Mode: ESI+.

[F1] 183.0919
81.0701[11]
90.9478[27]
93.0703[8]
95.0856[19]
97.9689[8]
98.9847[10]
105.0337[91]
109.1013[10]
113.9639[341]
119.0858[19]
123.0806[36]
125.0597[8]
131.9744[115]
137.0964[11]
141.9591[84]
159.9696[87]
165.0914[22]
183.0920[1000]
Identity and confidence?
By mass alone: 119.0858 C9H11+, 95.0856 C7H11+. Retention 4.2 min.

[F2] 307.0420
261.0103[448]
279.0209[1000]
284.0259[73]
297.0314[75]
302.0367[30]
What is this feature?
Likely metal adduct ion. Retention 3.9 min.

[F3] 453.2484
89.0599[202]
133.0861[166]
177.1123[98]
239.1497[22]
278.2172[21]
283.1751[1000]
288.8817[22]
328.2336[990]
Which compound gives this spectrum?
By mass alone: 133.0861 C6H13O3+, 89.0599 C4H9O2+. Retention 2.6 min.

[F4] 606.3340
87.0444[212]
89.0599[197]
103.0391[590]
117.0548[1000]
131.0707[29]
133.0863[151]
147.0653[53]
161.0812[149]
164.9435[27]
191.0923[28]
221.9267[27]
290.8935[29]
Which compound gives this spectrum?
[M+NH4]+ of C25H48O15, probably COC(=O)COCCOCCOCCOCCOCCOCCOCCOCCOCCOCCOCC(=O)O. Likely class: Carboxylic acids and derivatives. Retention 5.2 min.
Annotated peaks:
- 161.0812: C7H13O4+ (piece *CCOCCOCC(=O)OC)
- 147.0653: C6H11O4+
- 133.0863: C6H13O3+
- 117.0548: C5H9O3+ (piece *CCOCC(=O)OC)
- 103.0391: C4H7O3+
- 89.0599: C4H9O2+
- 87.0444: C4H7O2+
Structure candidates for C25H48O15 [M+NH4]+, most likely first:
- COC(=O)COCCOCCOCCOCCOCCOCCOCCOCCOCCOCCOCC(=O)O (0.71)
- something else (0.29)

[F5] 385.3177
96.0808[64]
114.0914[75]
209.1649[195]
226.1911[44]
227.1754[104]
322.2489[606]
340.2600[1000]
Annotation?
Mass differences fit C2H7N to 340.2600. Candidate ion formulas, none certain: C20H41N4O3+ (92% of fragment height). If right, neutral C20H40N4O3, [M+H]+. If C20H41N4O3+: fragment formulas: 340.2600 C18H34N3O3+, 322.2489 C18H32N3O2+, 227.1754 C12H23N2O2+, 226.1911 C12H24N3O+, 209.1649 C12H21N2O+, 114.0914 C6H12NO+, 96.0808 C6H10N+. Retention 3.7 min.

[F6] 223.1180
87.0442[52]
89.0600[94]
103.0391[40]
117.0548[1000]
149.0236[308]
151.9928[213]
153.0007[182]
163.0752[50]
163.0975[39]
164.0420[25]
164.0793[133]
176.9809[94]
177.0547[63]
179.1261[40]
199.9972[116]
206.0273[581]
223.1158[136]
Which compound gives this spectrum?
Composition C9H19O6+; not identified further. This scan alone may not settle the call. Much of the strong signal is not assigned to this ion. Retention 2.8 min.

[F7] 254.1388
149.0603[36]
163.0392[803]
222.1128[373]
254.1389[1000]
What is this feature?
Best ion formula, uncertain: C13H20NO4+. This scan alone may not settle the call. Retention 1.5 min.

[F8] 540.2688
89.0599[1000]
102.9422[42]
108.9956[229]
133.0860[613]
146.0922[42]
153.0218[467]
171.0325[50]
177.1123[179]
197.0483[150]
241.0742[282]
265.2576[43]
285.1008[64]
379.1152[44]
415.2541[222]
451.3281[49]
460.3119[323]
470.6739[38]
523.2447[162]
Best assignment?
Mass differences fit SO3 to 460.3119. By mass alone: 133.0860 C6H13O3+, 89.0599 C4H9O2+. Retention 3.6 min.

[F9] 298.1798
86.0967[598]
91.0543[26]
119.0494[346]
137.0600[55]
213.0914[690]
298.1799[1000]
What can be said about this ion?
Likely formula C19H23NO2 ([M+H]+, ion C19H24NO2+). Retention 5.2 min.
Annotated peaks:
- 298.1799: precursor
- 213.0914: C14H13O2+
- 137.0600: C8H9O2+
- 119.0494: C8H7O+
- 86.0967: C5H12N+

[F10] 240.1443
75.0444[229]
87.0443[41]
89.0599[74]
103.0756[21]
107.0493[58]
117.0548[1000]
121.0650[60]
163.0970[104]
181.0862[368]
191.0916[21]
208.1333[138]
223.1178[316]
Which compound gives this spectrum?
[M+NH4]+ of C9H18O6; a weak lead is methyl 2-[2-[2-(2-hydroxyethoxy)ethoxy]ethoxy]acetate, COC(=O)COCCOCCOCCO or something close to it. Likely class: Carboxylic acids and derivatives. Retention 2.9 min.
Annotated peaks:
- 223.1178: C9H19O6+
- 163.0970: C7H15O4+
- 121.0650: C8H9O+
- 117.0548: C5H9O3+
- 107.0493: C7H7O+
- 89.0599: C4H9O2+
- 87.0443: C4H7O2+
- 75.0444: C3H7O2+
Structure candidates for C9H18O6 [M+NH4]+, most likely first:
- methyl 2-[2-[2-(2-hydroxyethoxy)ethoxy]ethoxy]acetate, COC(=O)COCCOCCOCCO (0.44)
- 2-[2-(2-hydroxyethoxy)ethoxy]ethyl 2-methoxyacetate, COCC(=O)OCCOCCOCCO (0.04)
- something else (0.52)

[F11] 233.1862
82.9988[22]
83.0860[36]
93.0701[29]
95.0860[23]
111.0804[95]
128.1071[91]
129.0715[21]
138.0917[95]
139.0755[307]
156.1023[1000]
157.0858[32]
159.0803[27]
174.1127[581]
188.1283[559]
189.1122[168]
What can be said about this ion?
Likely formula C11H21NO3 ([M+NH4]+, ion C11H25N2O3+). Retention 4.6 min.
Annotated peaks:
- 188.1283: C9H18NO3+
- 174.1127: C8H16NO3+
- 156.1023: C8H14NO2+
- 138.0917: C8H12NO+
- 128.1071: C7H14NO+
- 111.0804: C7H11O+

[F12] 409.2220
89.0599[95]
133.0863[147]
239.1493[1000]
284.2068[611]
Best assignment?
By mass alone: 133.0863 C6H13O3+, 89.0599 C4H9O2+. Retention 2.1 min.

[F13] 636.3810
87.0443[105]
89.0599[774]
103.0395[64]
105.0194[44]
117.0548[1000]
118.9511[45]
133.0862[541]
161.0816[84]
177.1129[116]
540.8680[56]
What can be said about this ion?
[M+NH4]+ of C27H54O15, probably COC(=O)COCCOCCOCCOCCOCCOCCOCCOCCOCCOCCOCCOCCO. Likely class: Carboxylic acids and derivatives. Retention 5.2 min.
Annotated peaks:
- 177.1129: C8H17O4+ (piece *CCOCCOCCOCCO)
- 161.0816: C7H13O4+
- 133.0862: C6H13O3+ (piece *CCOCCOCCO)
- 117.0548: C5H9O3+
- 105.0194: C3H5O4+
- 103.0395: C4H7O3+
- 89.0599: C4H9O2+ (piece *CCOCCO)
- 87.0443: C4H7O2+
Structure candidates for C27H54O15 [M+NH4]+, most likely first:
- COC(=O)COCCOCCOCCOCCOCCOCCOCCOCCOCCOCCOCCOCCO (0.73)
- O=C(O)CCOCCOCCOCCOCCOCCOCCOCCOCCOCCOCCOCCOCCO (0.06)
- something else (0.21)

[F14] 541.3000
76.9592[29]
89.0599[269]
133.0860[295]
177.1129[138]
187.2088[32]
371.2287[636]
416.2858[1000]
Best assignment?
By mass alone: 133.0860 C6H13O3+, 89.0599 C4H9O2+. Retention 3.3 min.

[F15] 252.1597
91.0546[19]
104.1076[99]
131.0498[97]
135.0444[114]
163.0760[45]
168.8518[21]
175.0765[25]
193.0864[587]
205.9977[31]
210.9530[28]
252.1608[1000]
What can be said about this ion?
Likely formula C14H22NO3 ([M]+, ion C14H22NO3+). Retention 2.6 min.
Annotated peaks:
- 252.1608: precursor
- 193.0864: C11H13O3+
- 175.0765: C11H11O2+
- 163.0760: C10H11O2+
- 135.0444: C8H7O2+
- 131.0498: C9H7O+
- 104.1076: C5H14NO+
Structure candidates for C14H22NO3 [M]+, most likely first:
- C[N+](C)(C)CCOC(=O)C(CO)c1ccccc1 (0.09)
- C[N+](C)(C)CCOC(=O)C(O)Cc1ccccc1 (in silico) (0.03)
- something else (0.88)

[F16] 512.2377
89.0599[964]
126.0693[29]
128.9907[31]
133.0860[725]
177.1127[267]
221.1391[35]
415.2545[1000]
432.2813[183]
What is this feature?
[M+NH4]+ of C18H38O13S, probably O=S(=O)(O)OCCOCCOCCOCCOCCOCCOCCOCCOCCO. Likely class: Organic sulfuric acids and derivatives. Retention 3.6 min.
Annotated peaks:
- 415.2545: C18H39O10+ (piece *OCCOCCOCCOCCOCCOCCOCCOCCOCCO)
- 177.1127: C8H17O4+ (piece *CCOCCOCCOCCO)
- 133.0860: C6H13O3+ (piece *CCOCCOCCO)
- 89.0599: C4H9O2+ (piece *CCOCCO)
Structure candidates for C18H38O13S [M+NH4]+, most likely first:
- O=S(=O)(O)OCCOCCOCCOCCOCCOCCOCCOCCOCCO (0.72)
- something else (0.28)

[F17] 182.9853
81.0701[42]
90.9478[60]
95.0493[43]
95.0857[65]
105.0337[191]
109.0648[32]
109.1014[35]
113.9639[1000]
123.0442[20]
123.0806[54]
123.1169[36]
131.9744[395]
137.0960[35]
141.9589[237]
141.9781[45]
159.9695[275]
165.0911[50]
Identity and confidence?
No confident match or formula. Retention 1.6 min.

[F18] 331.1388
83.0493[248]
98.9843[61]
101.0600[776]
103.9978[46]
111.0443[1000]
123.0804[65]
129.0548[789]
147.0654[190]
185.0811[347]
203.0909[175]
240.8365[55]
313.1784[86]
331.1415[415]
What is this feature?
Best ion formula, uncertain: C15H23O8+. Retention 4.9 min.
Annotated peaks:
- 331.1415: precursor
- 203.0909: C9H15O5+
- 185.0811: C9H13O4+
- 147.0654: C6H11O4+
- 129.0548: C6H9O3+
- 123.0804: C8H11O+
- 111.0443: C6H7O2+
- 101.0600: C5H9O2+
- 83.0493: C5H7O+

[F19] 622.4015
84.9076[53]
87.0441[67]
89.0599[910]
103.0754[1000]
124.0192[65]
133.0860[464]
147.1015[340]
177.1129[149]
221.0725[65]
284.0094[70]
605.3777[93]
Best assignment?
Tentatively COCCOCCOCCOCCOCCOCCOCCOCCOCCOCCOCCOCCOCCO (C27H56O14, [M+NH4]+). Retention 5.1 min.
Annotated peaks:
- 605.3777: C27H57O14+
- 284.0094: C3H10NO14+
- 177.1129: C8H17O4+
- 147.1015: C7H15O3+
- 133.0860: C6H13O3+
- 103.0754: C5H11O2+
- 89.0599: C4H9O2+
- 87.0441: C4H7O2+
Structure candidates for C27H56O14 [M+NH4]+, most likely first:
- COCCOCCOCCOCCOCCOCCOCCOCCOCCOCCOCCOCCOCCO (0.63)
- something else (0.37)

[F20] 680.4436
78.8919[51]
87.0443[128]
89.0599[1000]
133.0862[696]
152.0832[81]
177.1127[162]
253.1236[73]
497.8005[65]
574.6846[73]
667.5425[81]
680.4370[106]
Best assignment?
Likely formula C30H62O15 ([M+NH4]+, ion C30H66NO15+). Likely class: Organooxygen compounds. Retention 4.8 min.
Annotated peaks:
- 680.4370: precursor
- 253.1236: C17H17O2+
- 177.1127: C8H17O4+
- 133.0862: C6H13O3+
- 89.0599: C4H9O2+
- 87.0443: C4H7O2+
Structure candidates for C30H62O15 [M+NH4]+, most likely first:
- CCOCCOCCOCCOCCOCCOCCOCCOCCOCCOCCOCCOCCOCCOCCO (0.43)
- OCCOCCOCCOCCOCCOCCOCCCCOCCOCCOCCOCCOCCOCCOCCO (0.17)
- something else (0.40)

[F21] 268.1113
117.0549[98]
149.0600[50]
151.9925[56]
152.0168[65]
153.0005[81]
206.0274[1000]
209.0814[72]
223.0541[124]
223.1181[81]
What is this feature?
Mass differences fit C2H7N to 223.0541. Retention 2.8 min.

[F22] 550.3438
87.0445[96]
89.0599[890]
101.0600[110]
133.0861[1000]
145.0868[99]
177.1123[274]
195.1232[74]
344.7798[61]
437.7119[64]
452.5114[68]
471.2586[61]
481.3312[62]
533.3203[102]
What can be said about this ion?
[M+NH4]+ of C23H48O13; a weak lead is OCCOCCOCCOCC(COCCOCCO)(COCCOCCO)COCCOCCO or something close to it. Retention 4.1 min.
Annotated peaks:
- 195.1232: C8H19O5+
- 177.1123: C8H17O4+
- 145.0868: C7H13O3+
- 133.0861: C6H13O3+
- 101.0600: C5H9O2+
- 89.0599: C4H9O2+
- 87.0445: C4H7O2+

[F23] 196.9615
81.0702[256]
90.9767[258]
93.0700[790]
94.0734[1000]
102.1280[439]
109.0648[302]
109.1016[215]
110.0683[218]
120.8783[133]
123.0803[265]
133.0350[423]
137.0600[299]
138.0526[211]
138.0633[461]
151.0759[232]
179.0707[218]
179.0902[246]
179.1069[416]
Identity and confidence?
No confident match or formula. Retention 0.6 min.

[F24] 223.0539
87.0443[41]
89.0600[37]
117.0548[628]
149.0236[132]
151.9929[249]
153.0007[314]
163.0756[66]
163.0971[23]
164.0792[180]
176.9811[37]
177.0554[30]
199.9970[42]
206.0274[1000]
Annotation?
Likely formula C10H10N2O2S ([M+H]+, ion C10H11N2O2S+). Retention 2.8 min.
Annotated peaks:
- 206.0274: C10H8NO2S+
- 163.0756: C10H11O2+
- 153.0007: C7H5O2S+
- 151.9929: C7H4O2S+•
- 87.0443: C4H7O2+

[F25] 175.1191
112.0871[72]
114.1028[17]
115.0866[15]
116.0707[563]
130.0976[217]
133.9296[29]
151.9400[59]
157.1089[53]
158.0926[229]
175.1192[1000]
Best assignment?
[M+H]+ of C6H14N4O2, probably Arginine, NC(N)=NCCCC(N)C(=O)O. Likely class: Carboxylic acids and derivatives. Retention 0.6 min.
Annotated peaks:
- 175.1192: precursor
- 158.0926: C6H12N3O2+
- 157.1089: C6H13N4O+
- 130.0976: C5H12N3O+
- 116.0707: C5H10NO2+ (piece *CCCC(N)C(=O)O)
- 112.0871: C5H10N3+
Structure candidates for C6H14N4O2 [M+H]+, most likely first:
- Arginine, NC(N)=NCCCC(N)C(=O)O (0.87)
- something else (0.13)

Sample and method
Mass spectrometer: Q-Exactive
Sample: method: Q-Exactive LC-MS/MS; run type: blank
Project: DOM Scripps Pier - 02162016
Repository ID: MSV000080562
